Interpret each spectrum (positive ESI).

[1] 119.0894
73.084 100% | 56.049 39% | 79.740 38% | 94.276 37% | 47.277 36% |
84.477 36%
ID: Ion formula C5H12NO2+; adduct and structure open. What was isolated is the M+1 isotope of that ion. Retention 34 s. Energy setting: 50.

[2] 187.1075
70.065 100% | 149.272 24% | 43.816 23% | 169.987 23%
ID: Ion C8H15N2O3+, likely [M+H]+ of C8H14N2O3; structure open. Class: Carboxylic acids and derivatives. This scan alone may not settle the call. Retention 34 s. Energy setting: 50.
Structure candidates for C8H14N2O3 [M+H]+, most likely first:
Alanyl-proline, CC(N)C(=O)N1CCCC1C(=O)O (14%)
H-pro-ala-oh, CC(NC(=O)C1CCCN1)C(=O)O (5%)
not listed (81%)
Annotated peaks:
70.065 C4H8N+

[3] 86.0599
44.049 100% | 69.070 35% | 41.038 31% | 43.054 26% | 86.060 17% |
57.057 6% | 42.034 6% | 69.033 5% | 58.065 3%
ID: Ion C4H8NO+, likely [M+H]+ of C4H7NO; structure open. The spectrum may be mixed. Retention 34 s. Energy setting: 50.
Structure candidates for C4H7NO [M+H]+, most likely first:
pyrrolidin-3-one, O=C1CCNC1 (10%)
2-methylazetidin-3-one, CC1NCC1=O (3%)
not listed (87%)
Annotated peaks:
86.060 C4H8NO+ precursor
69.033 C4H5O+ loss of NH3
44.049 C2H6N+ loss of C2H2O
43.054 C3H7+ loss of HNCO
42.034 C2H4N+ loss of C2H4O
41.038 C3H5+ loss of CH3NO

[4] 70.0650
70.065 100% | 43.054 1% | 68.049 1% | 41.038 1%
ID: Ion formula C4H8N+; adduct and structure open. Retention 34 s. Energy setting: 50.
Annotated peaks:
70.065 C4H8N+ precursor
43.054 C3H7+ loss of HCN
41.038 C3H5+ loss of CH3N

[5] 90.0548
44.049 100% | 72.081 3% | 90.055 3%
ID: [M+H]+ of C3H7NO2; best candidate, uncertain: Alanine, CC(N)C(=O)O. Retention 35 s. Energy setting: 50.
Structure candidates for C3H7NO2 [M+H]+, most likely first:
Alanine, CC(N)C(=O)O (51%)
Sarcosine, CNCC(=O)O (13%)
not listed (36%)
Annotated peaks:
90.055 C3H8NO2+ precursor
44.049 C2H6N+ loss of CH2O2

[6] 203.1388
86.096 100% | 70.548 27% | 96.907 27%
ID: Ion C9H19N2O3+, likely [M+H]+ of C9H18N2O3; structure open. Class: Carboxylic acids and derivatives. This scan alone may not settle the call. Retention 35 s. Energy setting: 50.
Structure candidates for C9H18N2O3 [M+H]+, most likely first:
Ala-Leu, CC(C)CC(NC(=O)C(C)N)C(=O)O (48%)
Ala-Ile, CCC(C)C(NC(=O)C(C)N)C(=O)O (9%)
not listed (43%)
Annotated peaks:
86.096 C5H12N+

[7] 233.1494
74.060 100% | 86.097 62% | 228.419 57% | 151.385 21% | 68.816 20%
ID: Ion C10H21N2O4+, likely [M+H]+ of C10H20N2O4; structure open. Retention 36 s. Energy setting: 50.
Structure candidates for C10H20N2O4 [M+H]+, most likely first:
Threonylleucine, CC(C)CC(NC(=O)C(N)C(C)O)C(=O)O (11%)
Thr-Ile, CCC(C)C(NC(=O)C(N)C(C)O)C(=O)O (5%)
not listed (84%)
Annotated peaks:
86.097 C5H12N+
74.060 C3H8NO+

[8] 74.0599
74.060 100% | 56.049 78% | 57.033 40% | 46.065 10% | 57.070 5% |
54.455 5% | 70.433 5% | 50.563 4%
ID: Ion C3H8NO+, likely [M+H]+ of C3H7NO; structure open. Retention 36 s. Energy setting: 50.
Structure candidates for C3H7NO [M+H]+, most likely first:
Aminoacetone, CC(=O)CN (39%)
Propanamide, CCC(N)=O (9%)
2-aminoprop-2-en-1-ol, C=C(N)CO (3%)
not listed (49%)
Annotated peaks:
74.060 C3H8NO+ precursor
57.033 C3H5O+ loss of NH3
56.049 C3H6N+ loss of H2O
46.065 C2H8N+ loss of CO

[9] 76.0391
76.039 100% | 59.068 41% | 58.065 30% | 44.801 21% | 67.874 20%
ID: Best ion formula, uncertain: C2H6NO2+. Some main peaks are unassigned, so the spectrum may be mixed. Retention 36 s. Energy setting: 50.

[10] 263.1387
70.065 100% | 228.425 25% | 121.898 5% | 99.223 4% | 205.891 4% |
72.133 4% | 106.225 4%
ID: Ion C14H19N2O3+, likely [M+H]+ of C14H18N2O3; structure open. This scan alone may not settle the call. Retention 36 s. Energy setting: 50.
Structure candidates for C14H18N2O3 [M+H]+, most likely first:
Prolylyphenylalanine, O=C(O)C(Cc1ccccc1)NC(=O)C1CCCN1 (29%)
not listed (71%)
Annotated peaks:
70.065 C4H8N+

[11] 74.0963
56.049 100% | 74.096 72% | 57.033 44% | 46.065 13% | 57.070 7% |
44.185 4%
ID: Ion C4H12N+, likely [M+H]+ of C4H11N; structure open. The spectrum may be mixed. Retention 37 s. Energy setting: 50.

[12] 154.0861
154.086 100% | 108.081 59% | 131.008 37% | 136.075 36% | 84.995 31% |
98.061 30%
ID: Ion formula C8H12NO2+; adduct and structure open. Retention 37 s. Energy setting: 50.

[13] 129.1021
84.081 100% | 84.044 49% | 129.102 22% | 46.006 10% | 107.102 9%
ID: Ion C6H13N2O+, likely [M+H]+ of C6H12N2O; structure open. Retention 37 s. Energy setting: 50.
Structure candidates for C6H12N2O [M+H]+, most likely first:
NC1CCCCNC1=O (13%)
not listed (87%)
Annotated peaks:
129.102 C6H13N2O+ precursor
84.081 C5H10N+ loss of CH3NO
84.044 C4H6NO+ loss of C2H7N

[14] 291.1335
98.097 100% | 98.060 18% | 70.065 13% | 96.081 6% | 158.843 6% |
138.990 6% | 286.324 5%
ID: Ion C15H19N2O4+, likely [M+H]+ of C15H18N2O4; structure open. The spectrum may be mixed. Retention 38 s. Energy setting: 50.
Annotated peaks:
98.097 C6H12N+
98.060 C5H8NO+
96.081 C6H10N+
70.065 C4H8N+

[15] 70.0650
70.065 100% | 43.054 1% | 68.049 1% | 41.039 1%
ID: Ion formula C4H8N+; adduct and structure open. Possibly formed in the source. Retention 39 s. Energy setting: 50.
Annotated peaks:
70.065 C4H8N+ precursor
43.054 C3H7+ loss of HCN
41.039 C3H5+ loss of CH3N

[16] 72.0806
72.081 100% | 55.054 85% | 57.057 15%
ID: Ion formula C4H10N+; adduct and structure open. Possibly formed in the source. Retention 39 s. Energy setting: 50.
Annotated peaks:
72.081 C4H10N+ precursor
55.054 C4H7+ loss of NH3

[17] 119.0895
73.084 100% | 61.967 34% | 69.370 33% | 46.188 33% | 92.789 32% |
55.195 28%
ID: Ion formula C5H12NO2+; adduct and structure open. What was isolated is the M+1 isotope of that ion. Retention 39 s. Energy setting: 50.

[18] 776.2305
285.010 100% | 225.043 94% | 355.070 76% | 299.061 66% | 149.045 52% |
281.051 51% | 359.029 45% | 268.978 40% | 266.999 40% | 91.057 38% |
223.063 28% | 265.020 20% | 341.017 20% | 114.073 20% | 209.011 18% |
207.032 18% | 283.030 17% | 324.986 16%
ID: Small ions: 149.045 C5H9O5+. Retention 40 s. Energy setting: 50.

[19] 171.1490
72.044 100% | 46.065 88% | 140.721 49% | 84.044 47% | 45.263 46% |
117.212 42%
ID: Ion C9H19N2O+, likely [M+H]+ of C9H18N2O; structure open. Retention 40 s. Energy setting: 50.
Annotated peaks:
84.044 C4H6NO+ loss of C5H13N
72.044 C3H6NO+ loss of C6H13N
46.065 C2H8N+

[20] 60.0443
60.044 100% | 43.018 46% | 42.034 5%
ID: Ion formula C2H6NO+; adduct and structure open. Possibly formed in the source. Retention 41 s. Energy setting: 50.
Annotated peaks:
60.044 C2H6NO+ precursor
43.018 C2H3O+ loss of NH3
42.034 C2H4N+ loss of H2O

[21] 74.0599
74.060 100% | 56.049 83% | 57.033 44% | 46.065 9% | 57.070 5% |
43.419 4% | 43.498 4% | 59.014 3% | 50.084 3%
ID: Ion C3H8NO+, likely [M+H]+ of C3H7NO; structure open. Retention 41 s. Energy setting: 50.
Structure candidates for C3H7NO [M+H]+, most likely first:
Aminoacetone, CC(=O)CN (39%)
Propanamide, CCC(N)=O (9%)
2-aminoprop-2-en-1-ol, C=C(N)CO (3%)
not listed (49%)
Annotated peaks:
74.060 C3H8NO+ precursor
57.033 C3H5O+ loss of NH3
56.049 C3H6N+ loss of H2O
46.065 C2H8N+ loss of CO

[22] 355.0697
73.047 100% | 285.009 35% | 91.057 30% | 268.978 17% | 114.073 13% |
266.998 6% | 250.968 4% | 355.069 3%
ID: Reads as siloxane background ion. Retention 41 s. Energy setting: 50.

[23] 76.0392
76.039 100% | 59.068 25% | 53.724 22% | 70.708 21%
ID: Best ion formula, uncertain: C2H6NO2+. This scan alone may not settle the call. Retention 41 s. Energy setting: 50.

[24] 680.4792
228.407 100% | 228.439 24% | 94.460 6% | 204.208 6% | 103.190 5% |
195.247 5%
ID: Ion formula C42H67NO4P+; adduct and structure open. This ion alone may not settle the call. Some main peaks are unassigned, so the spectrum may be mixed. Retention 41 s. Energy setting: 50.

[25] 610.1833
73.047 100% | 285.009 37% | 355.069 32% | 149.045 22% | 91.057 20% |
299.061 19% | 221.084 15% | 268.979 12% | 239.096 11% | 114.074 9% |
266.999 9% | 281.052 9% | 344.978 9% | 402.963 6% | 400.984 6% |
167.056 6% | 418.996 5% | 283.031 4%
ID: Reads as siloxane background ion. Retention 42 s. Energy setting: 50.

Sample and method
Acquired on: Thermo Orbitrap Exploris 240
Run type: blank
Run details: material: Bacterial cells
Study: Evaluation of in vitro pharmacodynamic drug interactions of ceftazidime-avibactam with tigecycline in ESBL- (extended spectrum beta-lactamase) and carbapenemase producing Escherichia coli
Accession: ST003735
